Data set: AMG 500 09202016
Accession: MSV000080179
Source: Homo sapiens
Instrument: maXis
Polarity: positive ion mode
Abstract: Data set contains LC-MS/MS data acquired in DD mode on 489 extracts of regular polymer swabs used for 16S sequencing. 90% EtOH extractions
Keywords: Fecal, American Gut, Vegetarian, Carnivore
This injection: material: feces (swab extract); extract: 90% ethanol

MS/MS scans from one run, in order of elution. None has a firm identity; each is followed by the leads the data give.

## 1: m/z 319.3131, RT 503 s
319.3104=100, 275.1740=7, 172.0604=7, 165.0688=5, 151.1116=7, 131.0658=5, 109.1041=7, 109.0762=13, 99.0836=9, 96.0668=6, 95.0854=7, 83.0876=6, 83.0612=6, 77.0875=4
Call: Ion formula probably C21H39N2+. A better scan would help confirm this.

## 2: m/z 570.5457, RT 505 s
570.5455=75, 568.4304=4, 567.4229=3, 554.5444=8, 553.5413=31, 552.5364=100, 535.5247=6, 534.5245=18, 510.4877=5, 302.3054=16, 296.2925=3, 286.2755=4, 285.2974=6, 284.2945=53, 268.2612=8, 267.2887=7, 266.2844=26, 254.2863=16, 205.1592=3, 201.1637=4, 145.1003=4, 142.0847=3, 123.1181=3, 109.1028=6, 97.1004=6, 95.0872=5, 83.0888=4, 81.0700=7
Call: A weak lead: Cer 35:0;O3, C35H71NO4, [M+H]+.

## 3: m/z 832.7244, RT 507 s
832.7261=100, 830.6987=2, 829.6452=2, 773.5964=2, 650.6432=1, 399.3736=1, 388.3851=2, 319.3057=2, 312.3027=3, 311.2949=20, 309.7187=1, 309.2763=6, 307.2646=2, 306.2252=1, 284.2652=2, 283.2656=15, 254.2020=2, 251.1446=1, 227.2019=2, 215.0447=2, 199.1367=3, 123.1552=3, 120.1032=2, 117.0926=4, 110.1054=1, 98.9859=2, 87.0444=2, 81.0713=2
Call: By mass alone: 120.1032 C5H14NO2+, 87.0444 C4H7O2+.

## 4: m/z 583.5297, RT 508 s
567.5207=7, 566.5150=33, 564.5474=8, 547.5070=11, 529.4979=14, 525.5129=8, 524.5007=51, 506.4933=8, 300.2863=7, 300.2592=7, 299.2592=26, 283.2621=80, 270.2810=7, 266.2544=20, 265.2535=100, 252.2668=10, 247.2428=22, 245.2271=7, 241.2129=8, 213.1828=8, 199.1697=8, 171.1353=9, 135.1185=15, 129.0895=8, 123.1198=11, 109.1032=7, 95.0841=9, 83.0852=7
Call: Ion formula probably C36H71O5+. A better scan would help confirm this.
Ranked candidates for C36H70O5 [M+H]+: 12-(12-hydroxyoctadecanoyloxy)octadecanoic acid, CCCCCCC(O)CCCCCCCCCCC(=O)OC(CCCCCC)CCCCCCCCCCC(=O)O 5%; 2-(2-hexadecanoyloxyethoxy)ethyl hexadecanoate, CCCCCCCCCCCCCCCC(=O)OCCOCCOC(=O)CCCCCCCCCCCCCCC 3%; 2-(12-hydroxyoctadecanoyloxy)octadecanoic acid, CCCCCCCCCCCCCCCCC(OC(=O)CCCCCCCCCCC(O)CCCCCC)C(=O)O 3%; 12-(7-hydroxyoctadecanoyloxy)octadecanoic acid, CCCCCCCCCCCC(O)CCCCCC(=O)OC(CCCCCC)CCCCCCCCCCC(=O)O 3%; not listed 86%

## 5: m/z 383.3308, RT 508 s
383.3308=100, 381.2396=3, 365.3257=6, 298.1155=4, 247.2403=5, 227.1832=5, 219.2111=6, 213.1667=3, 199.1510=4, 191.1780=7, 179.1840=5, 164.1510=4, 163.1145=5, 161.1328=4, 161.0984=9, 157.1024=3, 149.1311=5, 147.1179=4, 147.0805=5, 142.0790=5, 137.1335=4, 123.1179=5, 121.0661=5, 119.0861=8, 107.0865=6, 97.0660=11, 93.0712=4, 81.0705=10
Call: Composition C27H43O+; not identified further.

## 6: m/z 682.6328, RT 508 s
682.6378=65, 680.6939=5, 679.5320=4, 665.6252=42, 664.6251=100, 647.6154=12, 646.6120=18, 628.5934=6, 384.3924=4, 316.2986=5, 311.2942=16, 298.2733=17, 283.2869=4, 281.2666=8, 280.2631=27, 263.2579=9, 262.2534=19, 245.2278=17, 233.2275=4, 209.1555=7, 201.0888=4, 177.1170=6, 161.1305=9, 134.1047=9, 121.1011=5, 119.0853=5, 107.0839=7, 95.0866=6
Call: Likely formula C42H83NO5 ([M+H]+, ion C42H84NO5+). Class: Sphingolipids.

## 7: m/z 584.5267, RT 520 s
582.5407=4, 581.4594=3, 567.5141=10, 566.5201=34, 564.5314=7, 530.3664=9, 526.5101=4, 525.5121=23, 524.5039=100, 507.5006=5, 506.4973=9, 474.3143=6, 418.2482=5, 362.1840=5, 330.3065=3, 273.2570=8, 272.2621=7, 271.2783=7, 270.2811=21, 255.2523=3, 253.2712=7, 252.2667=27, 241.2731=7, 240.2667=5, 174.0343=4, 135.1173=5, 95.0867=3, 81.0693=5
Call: Ion formula probably C35H70NO5+. A better scan would help confirm this.

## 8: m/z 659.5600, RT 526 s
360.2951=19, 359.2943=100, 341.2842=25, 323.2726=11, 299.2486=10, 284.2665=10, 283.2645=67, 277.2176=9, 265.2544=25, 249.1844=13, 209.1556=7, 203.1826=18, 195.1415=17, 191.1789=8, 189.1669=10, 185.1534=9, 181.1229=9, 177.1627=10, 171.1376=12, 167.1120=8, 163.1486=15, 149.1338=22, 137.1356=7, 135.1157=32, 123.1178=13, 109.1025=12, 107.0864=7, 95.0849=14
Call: Likely formula C42H74O5 ([M+H]+, ion C42H75O5+).

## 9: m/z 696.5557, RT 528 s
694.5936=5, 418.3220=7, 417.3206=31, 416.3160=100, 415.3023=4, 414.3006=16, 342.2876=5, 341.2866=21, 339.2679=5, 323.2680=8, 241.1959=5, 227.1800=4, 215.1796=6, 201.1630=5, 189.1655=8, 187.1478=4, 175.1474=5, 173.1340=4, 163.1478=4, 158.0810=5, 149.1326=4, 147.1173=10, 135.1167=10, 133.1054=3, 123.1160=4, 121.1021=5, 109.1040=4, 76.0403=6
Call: Likely CCCCCC=CCC=CCCCCCCCC(=O)OC1CCC2(C)C(CCC3C2CCC2(C)C(C(C)CCC(=O)NCC(=O)O)CCC32)C1 or a close isomer (C44H73NO5, [M+H]+).
Ranked candidates for C44H73NO5 [M+H]+: CCCCCC=CCC=CCCCCCCCC(=O)OC1CCC2(C)C(CCC3C2CCC2(C)C(C(C)CCC(=O)NCC(=O)O)CCC32)C1 72%; not listed 28%

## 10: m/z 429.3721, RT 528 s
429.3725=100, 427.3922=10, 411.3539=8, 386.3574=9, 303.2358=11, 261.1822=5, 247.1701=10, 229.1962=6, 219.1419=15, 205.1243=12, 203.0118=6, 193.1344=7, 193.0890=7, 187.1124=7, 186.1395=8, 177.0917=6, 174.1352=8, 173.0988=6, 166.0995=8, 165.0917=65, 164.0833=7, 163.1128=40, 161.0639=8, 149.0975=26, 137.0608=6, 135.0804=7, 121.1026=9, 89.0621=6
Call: Ion formula probably C29H49O2+.
Ranked candidates for C29H48O2 [M+H]+: Cc1c(C)c2c(c(C)c1O)C=CC(C)(CCCC(C)CCCC(C)CCCC(C)C)O2 30%; not listed 70%

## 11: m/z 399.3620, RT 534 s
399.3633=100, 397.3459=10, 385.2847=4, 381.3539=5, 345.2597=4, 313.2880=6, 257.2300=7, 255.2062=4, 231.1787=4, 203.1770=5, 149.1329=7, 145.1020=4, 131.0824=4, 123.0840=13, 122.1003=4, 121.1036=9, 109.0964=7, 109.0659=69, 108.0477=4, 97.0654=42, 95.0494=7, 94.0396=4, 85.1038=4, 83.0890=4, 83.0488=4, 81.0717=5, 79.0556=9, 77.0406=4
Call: Tentatively campest-4-en-3-one, CC(C)C(C)CCC(C)C1CCC2C3CCC4=CC(=O)CCC4(C)C3CCC12C (C28H46O, [M+H]+). Class: Steroids and steroid derivatives.
Ranked candidates for C28H46O [M+H]+: campest-4-en-3-one, CC(C)C(C)CCC(C)C1CCC2C3CCC4=CC(=O)CCC4(C)C3CCC12C 64%; CCC(C)CCCC(C)C1CCC2C3CCC4=CC(=O)CCC4(C)C3CCC12C 3%; not listed 33%

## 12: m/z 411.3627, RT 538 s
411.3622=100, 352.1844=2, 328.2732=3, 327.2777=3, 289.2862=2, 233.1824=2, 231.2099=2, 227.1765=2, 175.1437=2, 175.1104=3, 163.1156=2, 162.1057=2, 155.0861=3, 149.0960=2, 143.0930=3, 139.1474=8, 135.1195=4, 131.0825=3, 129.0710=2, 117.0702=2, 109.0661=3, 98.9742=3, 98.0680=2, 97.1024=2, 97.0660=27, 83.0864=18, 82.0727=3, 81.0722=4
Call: Ion formula probably C29H47O+. Class: Steroids and steroid derivatives.
Ranked candidates for C29H46O [M+H]+: Stigmasta-4,22-dien-3-one, CCC(C=CC(C)C1CCC2C3CCC4=CC(=O)CCC4(C)C3CCC12C)C(C)C 19%; C=C(CCC(C)C1CCC2C3CCC4=CC(=O)CCC4(C)C3CCC12C)C(C)(C)C 5%; CCC(=CCC(C)C)C(C)C1CCC2C3CCC4=CC(=O)CCC4(C)C3CCC12C 4%; Stigmasta-4,25-dien-3-one, C=C(C)C(CC)CCC(C)C1CCC2C3CCC4=CC(=O)CCC4(C)C3CCC12C 4%; C=C(C)C(C)(C)CCC(C)C1CCC2C3CCC4=CC(=O)CCC4(C)C3CCC12C 3%; not listed 65%

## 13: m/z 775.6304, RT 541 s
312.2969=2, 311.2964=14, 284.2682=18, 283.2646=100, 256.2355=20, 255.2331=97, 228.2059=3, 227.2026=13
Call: Ion formula probably C44H87O10+. Another ion of the same compound would help confirm this.

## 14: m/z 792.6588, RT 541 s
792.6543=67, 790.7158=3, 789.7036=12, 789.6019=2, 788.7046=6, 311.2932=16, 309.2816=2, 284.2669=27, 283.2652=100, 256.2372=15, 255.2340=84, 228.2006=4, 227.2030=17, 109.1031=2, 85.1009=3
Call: [M+NH4]+ of C44H86O10; a weak lead is CCCCCCCCCCCCCCCCCC(=O)OCCOCCOCCOCCOCCOCCOCCOC(=O)CCCCCCCCCCC or something close to it.
Ranked candidates for C44H86O10 [M+NH4]+: CCCCCCCCCCCCCCCCCC(=O)OCCOCCOCCOCCOCCOCCOCCOC(=O)CCCCCCCCCCC 54%; not listed 46%

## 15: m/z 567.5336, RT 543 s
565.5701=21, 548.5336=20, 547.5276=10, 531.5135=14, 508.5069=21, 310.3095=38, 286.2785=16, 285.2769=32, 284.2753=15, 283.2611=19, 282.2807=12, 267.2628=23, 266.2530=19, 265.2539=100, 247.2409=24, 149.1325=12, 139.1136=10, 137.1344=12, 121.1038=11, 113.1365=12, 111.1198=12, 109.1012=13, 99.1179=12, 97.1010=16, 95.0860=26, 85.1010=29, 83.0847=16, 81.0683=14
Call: Ion formula probably C36H71O4+.
